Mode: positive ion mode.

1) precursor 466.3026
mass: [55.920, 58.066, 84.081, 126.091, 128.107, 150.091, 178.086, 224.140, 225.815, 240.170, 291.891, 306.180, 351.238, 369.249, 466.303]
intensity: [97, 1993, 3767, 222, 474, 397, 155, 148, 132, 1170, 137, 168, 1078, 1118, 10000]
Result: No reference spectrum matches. No confident formula. Low-mass fragments fit 150.091 C9H12NO+, 128.107 C7H14NO+, 126.091 C7H12NO+, 84.081 C5H10N+, 58.066 C3H8N+. Possible markers: 84.081 (lysine or pipecolate immonium). Eluted at 28 s.

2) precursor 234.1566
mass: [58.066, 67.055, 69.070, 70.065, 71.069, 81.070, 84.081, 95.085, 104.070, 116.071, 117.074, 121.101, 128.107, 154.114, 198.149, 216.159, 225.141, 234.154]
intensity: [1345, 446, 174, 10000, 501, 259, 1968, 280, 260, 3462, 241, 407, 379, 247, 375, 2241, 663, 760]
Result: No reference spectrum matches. No confident formula. Low-mass fragments fit 84.081 C5H10N+, 70.065 C4H8N+, 58.066 C3H8N+. Possible markers: 84.081 (lysine or pipecolate immonium), 70.065 (proline immonium). Eluted at 30 s.

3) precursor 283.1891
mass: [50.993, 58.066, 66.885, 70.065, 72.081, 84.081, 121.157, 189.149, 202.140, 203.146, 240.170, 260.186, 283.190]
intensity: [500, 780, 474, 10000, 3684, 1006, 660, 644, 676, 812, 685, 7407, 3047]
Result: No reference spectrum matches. No confident formula. Low-mass fragments fit 84.081 C5H10N+, 72.081 C4H10N+, 70.065 C4H8N+, 58.066 C3H8N+. Possible markers: 70.065 (proline immonium). Eluted at 55 s.

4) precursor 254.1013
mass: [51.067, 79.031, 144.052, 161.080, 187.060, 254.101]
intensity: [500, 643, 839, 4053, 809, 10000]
assignment: [null, null, "C6H7N3Na+", "C6H10N4Na+ (C5H3NO lost)", "C7H8N4NaO+ (C4H5N lost)", "C11H13N5NaO+ (precursor)"]
Result: Tentatively Nc1ncc(C=CCNC(=O)c2ccc[nH]2)[nH]1 (C11H13N5O, [M+Na]+). Another ion of the same compound would help confirm this. Estimated probability 0.51. Eluted at 57 s.

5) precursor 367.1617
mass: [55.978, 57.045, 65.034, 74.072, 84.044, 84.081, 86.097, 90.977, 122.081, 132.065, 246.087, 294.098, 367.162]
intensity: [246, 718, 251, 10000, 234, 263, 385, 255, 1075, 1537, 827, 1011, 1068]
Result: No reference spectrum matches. Tentative formulas, best first: C16H23N4O6+ 0.23. Low-mass fragments fit 132.065 C5H10NO3+, 122.081 C4H12NO3+, 74.072 C2H8N3+, 57.045 C2H5N2+. Eluted at 132 s.

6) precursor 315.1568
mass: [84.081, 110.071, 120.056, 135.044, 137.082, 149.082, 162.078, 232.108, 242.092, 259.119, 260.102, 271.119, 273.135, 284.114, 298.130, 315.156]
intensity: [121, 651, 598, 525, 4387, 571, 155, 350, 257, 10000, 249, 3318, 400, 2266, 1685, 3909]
assignment: [null, "C5H8N3+", "C6H6N3+", "C8H7O2+", "C6H9N4+", "C7H9N4+", null, null, null, "C13H15N4O2+ (C2H4N2 lost)", null, "C14H15N4O2+ (CH4N2 lost)", "C14H17N4O2+ (CH2N2 lost)", "C14H14N5O2+ (CH5N lost)", "C15H16N5O2+ (NH3 lost)", "C15H19N6O2+ (precursor)"]
Result: Likely formula C15H18N6O2 ([M+H]+, ion C15H19N6O2+). Estimated probability 0.84. Eluted at 135 s.

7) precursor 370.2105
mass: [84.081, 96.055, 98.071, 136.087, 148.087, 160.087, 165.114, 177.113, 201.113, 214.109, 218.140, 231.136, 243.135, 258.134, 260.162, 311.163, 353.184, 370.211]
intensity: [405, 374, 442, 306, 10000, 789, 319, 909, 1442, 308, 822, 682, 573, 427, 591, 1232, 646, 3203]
assignment: ["C5H10N+", null, "C4H8N3+", null, "C8H10N3+", "C9H10N3+", null, null, "C11H13N4+", null, "C11H16N5+", "C11H15N6+", "C12H15N6+", "C13H16N5O+", "C12H18N7+", null, "C17H21N8O+ (NH3 lost)", "C17H24N9O+ (precursor)"]
Result: Likely formula C17H23N9O ([M+H]+, ion C17H24N9O+). Estimated probability 0.80. Eluted at 160 s.

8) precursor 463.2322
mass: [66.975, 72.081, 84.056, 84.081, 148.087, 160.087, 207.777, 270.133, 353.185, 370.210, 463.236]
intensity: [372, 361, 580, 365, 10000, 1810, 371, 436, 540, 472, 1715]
assignment: [null, null, "C3H6N3+", null, "C8H10N3+", "C9H10N3+", null, null, null, "C17H24N9O+ (C5H3NO lost)", "C22H27N10O2+ (precursor)"]
Result: Tentatively N=c1[nH]cc(C2C(CNC(=O)c3ccc[nH]3)C(CNC(=O)c3ccc[nH]3)C2c2c[nH]c(=N)[nH]2)[nH]1 (C22H26N10O2, [M+H]+). Estimated probability 0.62. Eluted at 163 s.
Structure candidates for C22H26N10O2 [M+H]+, most likely first: N=c1[nH]cc(C2C(CNC(=O)c3ccc[nH]3)C(CNC(=O)c3ccc[nH]3)C2c2c[nH]c(=N)[nH]2)[nH]1 0.62; something else 0.38

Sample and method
Source given for the study: environmental samples
Instrument: Q Exactive
Study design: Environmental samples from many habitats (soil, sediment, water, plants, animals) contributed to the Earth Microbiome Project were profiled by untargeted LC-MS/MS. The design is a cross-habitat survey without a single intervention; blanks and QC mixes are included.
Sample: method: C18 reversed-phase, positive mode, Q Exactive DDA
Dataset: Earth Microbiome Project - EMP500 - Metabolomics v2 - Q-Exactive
